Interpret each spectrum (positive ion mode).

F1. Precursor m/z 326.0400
[326.038,100] (C11H12N5O3S2+ (precursor)), [308.027,77] (C11H10N5O2S2+ loss of H2O), [233.037,51] (C9H7N5OS+•), [261.032,44] (C10H7N5O2S+•), [150.055,29] (C8H8NO2+), [246.045,25] (C10H8N5OS+ loss of CH4O2S), [85.029,23] (C4H5O2+), [260.024,20] (C10H6N5O2S+ loss of CH6OS), [232.029,16] (C9H6N5OS+ loss of C2H6O2S), [295.019,13] (C10H9N5O2S2+•), [279.996,11] (C9H6N5O2S2+ loss of C2H6O), [279.024,8] (C10H9N5OS2+•), [280.031,7] (C10H10N5OS2+ loss of CH2O2), [234.044,7] (C9H8N5OS+ loss of C2H4O2S)
Identity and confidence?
Likely Urothion, CSc1c(C(O)CO)sc2nc3nc(N)[nH]c(=O)c3nc12 (C11H11N5O3S2, [M+H]+). Confidence 0.76. It comes off at 1.4 min.
Chance of each structure for C11H11N5O3S2 [M+H]+: Urothion, CSc1c(C(O)CO)sc2nc3nc(N)[nH]c(=O)c3nc12 0.76; other 0.24

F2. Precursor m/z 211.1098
[211.108,100] (C10H15N2O3+ (precursor)), [165.102,87] (C9H13N2O+ loss of CH2O2), [123.092,50] (C7H11N2+ loss of C3H4O3), [193.098,41] (C10H13N2O2+ loss of H2O), [135.044,32] (C8H7O2+ loss of C2H8N2O), [154.061,32], [147.092,31] (C9H11N2+ loss of CH2O2 + H2O), [192.102,22], [175.087,22] (C10H11N2O+ loss of 2 H2O), [193.050,19], [96.044,18] (C5H6NO+), [105.034,17] (C7H5O+), [126.066,16], [125.071,15] (C6H9N2O+ loss of C4H6O2)
Identity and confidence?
Likely formula C10H14N2O3 ([M+H]+, ion C10H15N2O3+). Confidence 0.82. It comes off at 1.5 min.

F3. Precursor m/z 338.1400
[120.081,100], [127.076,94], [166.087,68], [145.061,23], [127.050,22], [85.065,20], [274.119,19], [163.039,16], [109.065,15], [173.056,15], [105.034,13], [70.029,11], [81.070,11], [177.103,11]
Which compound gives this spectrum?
Fragments with one fitting formula: 173.056 C6H9N2O4+, 145.061 C5H9N2O3+, 127.050 C5H7N2O2+, 120.081 C8H10N+, 85.065 C5H9O+, 81.070 C6H9+, 70.029 C3H4NO+. Commonly read as 120.081 (phenylalanine immonium), though other structures fit. Formula: undetermined. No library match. It comes off at 1.4 min.

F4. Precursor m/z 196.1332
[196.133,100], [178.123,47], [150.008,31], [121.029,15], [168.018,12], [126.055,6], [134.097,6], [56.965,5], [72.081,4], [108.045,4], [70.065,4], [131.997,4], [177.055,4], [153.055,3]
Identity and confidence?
The ion is C11H18NO2+. It comes off at 1.6 min.

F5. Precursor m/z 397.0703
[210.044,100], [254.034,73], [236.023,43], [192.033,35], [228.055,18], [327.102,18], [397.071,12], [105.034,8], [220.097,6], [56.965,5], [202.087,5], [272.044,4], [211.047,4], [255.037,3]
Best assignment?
Tentative formulas, best first: C16H17N2O8S+ (score 0.57, explains 83%). If right, neutral C16H16N2O8S, [M+H]+. Under C16H17N2O8S+: fragment formulas: 254.034 C7H12NO7S+, 236.023 C7H10NO6S+, 220.097 C12H14NO3+, 210.044 C6H12NO5S+, 202.087 C12H12NO2+, 192.033 C6H10NO4S+, 105.034 C7H5O+. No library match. It comes off at 1.5 min.

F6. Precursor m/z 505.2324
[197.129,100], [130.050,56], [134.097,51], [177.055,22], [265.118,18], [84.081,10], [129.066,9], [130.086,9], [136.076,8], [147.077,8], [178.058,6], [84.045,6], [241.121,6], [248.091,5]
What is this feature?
Fragments with one fitting formula: 147.077 C5H11N2O3+, 134.097 C9H12N+, 130.050 C5H8NO3+, 129.066 C5H9N2O2+, 84.081 C5H10N+, 84.045 C4H6NO+. Formula: undetermined. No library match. It comes off at 1.6 min.

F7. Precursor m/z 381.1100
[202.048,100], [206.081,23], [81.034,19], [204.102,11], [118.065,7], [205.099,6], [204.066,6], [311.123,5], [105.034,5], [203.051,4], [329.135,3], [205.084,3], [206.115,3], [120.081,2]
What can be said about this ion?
Fragments with one fitting formula: 118.065 C8H8N+, 81.034 C5H5O+. Formula: undetermined. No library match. It comes off at 1.4 min.

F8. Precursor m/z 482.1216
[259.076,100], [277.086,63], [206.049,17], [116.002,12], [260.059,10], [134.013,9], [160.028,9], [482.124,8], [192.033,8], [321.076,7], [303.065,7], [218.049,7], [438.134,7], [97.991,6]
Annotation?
Tentative formulas, best first: C21H25NO10P+ (score 0.69, explains 100%). Under C21H25NO10P+: fragments: 438.134 C20H25NO8P+, 321.076 C19H13O5+, 303.065 C19H11O4+, 277.086 C18H13O3+, 259.076 C18H11O2+. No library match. It comes off at 1.6 min.

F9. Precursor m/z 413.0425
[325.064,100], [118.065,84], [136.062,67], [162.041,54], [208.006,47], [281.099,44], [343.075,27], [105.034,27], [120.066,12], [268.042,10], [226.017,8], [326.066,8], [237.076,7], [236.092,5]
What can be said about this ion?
Fragments with one fitting formula: 120.066 C4H10NO3+, 118.065 C8H8N+. Formula: undetermined. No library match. It comes off at 1.4 min.

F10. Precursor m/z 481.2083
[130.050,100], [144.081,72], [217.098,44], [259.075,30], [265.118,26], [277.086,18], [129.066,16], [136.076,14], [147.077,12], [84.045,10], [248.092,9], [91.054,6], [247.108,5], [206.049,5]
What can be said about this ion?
Fragments with one fitting formula: 147.077 C5H11N2O3+, 144.081 C10H10N+, 130.050 C5H8NO3+, 129.066 C5H9N2O2+, 91.054 C7H7+, 84.045 C4H6NO+. Formula: undetermined. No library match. It comes off at 1.7 min.

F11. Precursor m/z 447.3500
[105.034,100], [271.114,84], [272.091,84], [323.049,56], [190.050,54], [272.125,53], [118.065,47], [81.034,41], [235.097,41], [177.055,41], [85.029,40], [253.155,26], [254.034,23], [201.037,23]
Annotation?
Fragments with one fitting formula: 118.065 C8H8N+, 85.029 C4H5O2+, 81.034 C5H5O+. Formula: undetermined. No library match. It comes off at 1.5 min.

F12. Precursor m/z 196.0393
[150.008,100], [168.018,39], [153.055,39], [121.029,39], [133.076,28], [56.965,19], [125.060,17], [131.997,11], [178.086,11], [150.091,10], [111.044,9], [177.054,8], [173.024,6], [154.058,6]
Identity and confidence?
Reads as calcium adduct ion (CaC6H10N3O2+). Confidence 0.53. It comes off at 1.3 min.

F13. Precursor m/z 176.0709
[130.065,100] (C9H8N+ loss of CH2O2), [81.034,20] (C5H5O+ loss of C5H5NO), [176.071,18] (C10H10NO2+ (precursor)), [156.031,5], [131.069,4], [145.029,4] (C9H5O2+ loss of CH5N), [134.060,4], [148.076,3], [62.061,3], [56.965,3], [149.060,2], [125.003,2], [83.086,2]
What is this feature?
Tentatively Indole-3-acetic acid, O=C(O)Cc1c[nH]c2ccccc12 or a related isomer (C10H9NO2, [M+H]+). Confidence 0.53. It comes off at 1.3 min.
Chance of each structure for C10H9NO2 [M+H]+: Indole-3-acetic acid, O=C(O)Cc1c[nH]c2ccccc12 0.46; 1H-indol-3-ylmethyl formate, O=COCc1c[nH]c2ccccc12 0.04; other 0.50

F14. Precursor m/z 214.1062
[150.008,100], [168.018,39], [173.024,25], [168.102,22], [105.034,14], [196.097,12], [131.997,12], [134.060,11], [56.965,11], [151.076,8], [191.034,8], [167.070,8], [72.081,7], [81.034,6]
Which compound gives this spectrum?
The ion is C10H16NO4+. This scan alone may not settle the call. Much of the strong signal is not assigned to this ion. It comes off at 1.3 min.

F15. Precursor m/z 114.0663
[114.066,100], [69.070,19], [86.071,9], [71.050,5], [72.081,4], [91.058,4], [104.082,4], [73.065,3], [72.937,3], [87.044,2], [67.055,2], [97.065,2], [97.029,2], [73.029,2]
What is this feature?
Tentative composition C4H8N3O+. The call may need more than this one scan. It comes off at 1.5 min.

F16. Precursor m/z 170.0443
[95.013,100] (C5H3O2+ loss of C2H5NO2), [124.039,40] (C6H6NO2+ loss of CH2O2), [124.076,15], [95.049,14] (C6H7O+ loss of CHNO3), [105.034,12], [152.034,10] (C7H6NO3+ loss of H2O), [125.060,9], [111.044,7] (C6H7O2+ loss of CHNO2), [150.008,6], [109.076,5], [123.081,4], [81.070,4], [96.068,3], [151.076,3]
What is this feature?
[M+H]+ of C7H7NO4; best candidate, uncertain: N-(2-furoyl)glycine, O=C(O)CNC(=O)c1ccco1. Confidence 0.58. It comes off at 1.4 min.
Chance of each structure for C7H7NO4 [M+H]+: N-(2-furoyl)glycine, O=C(O)CNC(=O)c1ccco1 0.58; other 0.42

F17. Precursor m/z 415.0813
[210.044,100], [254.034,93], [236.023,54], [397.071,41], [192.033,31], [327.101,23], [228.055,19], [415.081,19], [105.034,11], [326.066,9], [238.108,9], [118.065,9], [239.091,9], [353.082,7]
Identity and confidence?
Mass differences fit H2O to 397.071. Tentative formulas, best first: C16H19N2O9S+ (score 0.69, explains 95%). If right, neutral C16H18N2O9S, [M+H]+. Under C16H19N2O9S+: peaks explained: 397.071 C16H17N2O8S+, 353.082 C15H17N2O6S+, 327.101 C14H19N2O5S+, 254.034 C7H12NO7S+, 239.091 C12H15O5+, 238.108 C12H16NO4+, 236.023 C7H10NO6S+, 228.055 C6H14NO6S+, 210.044 C6H12NO5S+, 192.033 C6H10NO4S+, 118.065 C8H8N+, 105.034 C7H5O+. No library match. It comes off at 1.4 min.

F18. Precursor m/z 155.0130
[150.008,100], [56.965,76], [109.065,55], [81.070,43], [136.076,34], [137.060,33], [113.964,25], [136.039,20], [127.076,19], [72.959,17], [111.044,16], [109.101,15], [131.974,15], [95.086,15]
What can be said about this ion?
Formula: undetermined. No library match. It comes off at 1.4 min.

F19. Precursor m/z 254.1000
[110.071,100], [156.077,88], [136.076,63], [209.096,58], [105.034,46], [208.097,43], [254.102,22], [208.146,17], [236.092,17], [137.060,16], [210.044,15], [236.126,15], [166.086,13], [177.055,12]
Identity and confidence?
The ion is C10H17NNaO5+. This ion alone may not settle the call. It comes off at 1.4 min.

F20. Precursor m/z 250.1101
[122.027,100] (C3H8NO2S+), [164.038,55] (C5H10NO3S+ loss of C5H10O), [250.108,19] (C10H20NO4S+ (precursor)), [118.032,14] (C4H8NOS+), [76.022,13] (C2H6NS+), [69.070,13] (C5H9+), [232.096,11], [146.027,10] (C5H8NO2S+), [144.048,8] (C6H10NOS+), [204.069,7] (C8H14NO3S+ loss of C2H6O), [137.060,7] (C8H9O2+), [91.054,5] (C7H7+), [119.016,5] (C4H7O2S+), [233.083,5] (C10H17O4S+ loss of NH3)
Best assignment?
Likely formula C10H19NO4S ([M+H]+, ion C10H20NO4S+). Likely class: Carboxylic acids and derivatives. This scan alone may not settle the call. Confidence 0.88. It comes off at 1.5 min.
Chance of each structure for C10H19NO4S [M+H]+: N-acetylfelinine*, CC(=O)NC(CSC(C)(C)CCO)C(=O)O 0.21; other 0.79

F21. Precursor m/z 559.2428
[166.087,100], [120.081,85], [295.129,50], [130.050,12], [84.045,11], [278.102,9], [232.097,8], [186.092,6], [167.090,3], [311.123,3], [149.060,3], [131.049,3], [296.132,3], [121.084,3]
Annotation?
Fragments with one fitting formula: 130.050 C5H8NO3+, 120.081 C8H10N+, 84.045 C4H6NO+. Commonly read as 120.081 (phenylalanine immonium), though other structures fit. Formula: undetermined. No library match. It comes off at 1.6 min.

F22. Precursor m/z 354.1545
[151.039,100] (C8H7O3+), [354.155,41] (C17H24NO7+ (precursor)), [60.081,10] (C3H10N+), [178.086,10] (C10H12NO2+), [85.029,6] (C4H5O2+), [144.102,5] (C7H14NO2+), [152.043,4], [160.112,3], [145.050,2], [211.060,2]
Which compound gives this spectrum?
Likely formula C17H23NO7 ([M+H]+, ion C17H24NO7+). Confidence 0.83. It comes off at 1.6 min.
Chance of each structure for C17H23NO7 [M+H]+: COc1cc(C(=O)CC(=O)OC(CC(=O)[O-])C[N+](C)(C)C)ccc1O (in silico) 0.19; other 0.81

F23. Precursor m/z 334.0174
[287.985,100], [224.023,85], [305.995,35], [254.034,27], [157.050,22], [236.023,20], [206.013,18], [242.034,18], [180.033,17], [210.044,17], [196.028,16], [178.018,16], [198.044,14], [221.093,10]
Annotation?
Reads as calcium adduct ion (CaC12H12N3O4S+). Confidence 0.57. It comes off at 1.3 min.

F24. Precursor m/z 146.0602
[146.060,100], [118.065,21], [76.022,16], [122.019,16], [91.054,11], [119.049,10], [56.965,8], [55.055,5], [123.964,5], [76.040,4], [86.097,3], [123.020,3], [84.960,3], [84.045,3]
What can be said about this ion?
Tentative composition C9H8NO+. Possibly formed in the source. It comes off at 1.3 min.

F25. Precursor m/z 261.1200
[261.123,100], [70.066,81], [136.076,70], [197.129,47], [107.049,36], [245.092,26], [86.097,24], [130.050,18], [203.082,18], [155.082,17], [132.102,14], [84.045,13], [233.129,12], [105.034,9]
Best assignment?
Fragments with one fitting formula: 130.050 C5H8NO3+, 86.097 C5H12N+, 84.045 C4H6NO+, 70.066 C4H8N+. Commonly read as 86.097 (leucine or isoleucine immonium), 84.045 (glutamate or glutamine fragment), 70.066 (proline immonium), though other structures fit. Formula: undetermined. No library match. It comes off at 1.4 min.

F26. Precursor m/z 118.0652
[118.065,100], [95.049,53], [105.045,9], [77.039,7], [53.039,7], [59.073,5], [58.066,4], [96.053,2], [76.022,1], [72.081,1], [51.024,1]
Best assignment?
Tentative composition C8H8N+. It comes off at 1.5 min.

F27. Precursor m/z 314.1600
[85.029,100] (C4H5O2+), [139.087,46], [314.160,45] (C15H24NO6+ (precursor)), [181.072,19], [209.081,13] (C11H13O4+), [130.050,12] (C5H8NO3+), [135.044,11] (C8H7O2+), [107.049,11] (C7H7O+), [227.060,10], [153.055,9] (C8H9O3+), [255.087,9] (C12H15O6+ loss of C3H9N), [60.081,8] (C3H10N+), [123.044,8] (C7H7O2+), [167.064,7]
Annotation?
Likely formula C15H23NO6 ([M+H]+, ion C15H24NO6+). Confidence 0.86. It comes off at 1.5 min.

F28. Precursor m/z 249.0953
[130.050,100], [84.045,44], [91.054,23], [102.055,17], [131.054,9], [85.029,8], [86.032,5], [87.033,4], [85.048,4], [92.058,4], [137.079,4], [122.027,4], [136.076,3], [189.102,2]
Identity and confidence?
Tentatively N-Phenylacetylglutamic acid, O=C(O)CCC(NC(=O)Cc1ccccc1)C(=O)O or a related isomer (C13H15NO5, [M+H-H2O]+). What was isolated is the M+1 isotope of that ion. Confidence 0.53. It comes off at 1.6 min.

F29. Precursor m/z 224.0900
[106.050,100] (C3H8NO3+), [91.054,75] (C7H7+), [206.118,41], [60.045,36] (C2H6NO+), [224.094,33], [88.039,30] (C3H6NO2+), [206.082,23], [113.060,23] (C6H9O2+), [131.049,22] (C9H7O+ loss of H8NNaO3), [163.075,19], [149.060,19] (C9H9O2+ loss of H6NNaO2), [81.034,17] (C5H5O+), [105.034,17] (C7H5O+), [178.086,16]
Annotation?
Tentative composition C9H15NNaO4+. This ion alone may not settle the call. Confidence 0.55. It comes off at 1.5 min.

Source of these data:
Species: Homo sapiens
Acquired on: Q Exactive
Material: urine
Method: C18 positive ESI, Q Exactive
Extract: methanol
Clinical group: healthy
Data set: Amerindians UrbanizationGradient
